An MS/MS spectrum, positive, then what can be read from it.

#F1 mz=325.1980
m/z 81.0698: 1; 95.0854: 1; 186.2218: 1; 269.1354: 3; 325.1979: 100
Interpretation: Best ion formula, uncertain: C16H30NaO5+. This scan alone may not settle the call. It comes off at 7.4 min.
Candidates for C16H30O5 [M+Na]+, with the chance of each: dibutyl 2-butoxybutanedioate, CCCCOC(=O)CC(OCCCC)C(=O)OCCCC (0.29); 10-(2-butoxyethoxy)-10-oxodecanoic acid, CCCCOCCOC(=O)CCCCCCCCC(=O)O (0.05); something else (0.66)
Assigned peaks: 325.1979 = C16H30NaO5+ precursor; 269.1354 = C12H22NaO5+; 95.0854 = C7H11+; 81.0698 = C6H9+

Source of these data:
Source given for the study: built environment
MS platform: Q Exactive
Study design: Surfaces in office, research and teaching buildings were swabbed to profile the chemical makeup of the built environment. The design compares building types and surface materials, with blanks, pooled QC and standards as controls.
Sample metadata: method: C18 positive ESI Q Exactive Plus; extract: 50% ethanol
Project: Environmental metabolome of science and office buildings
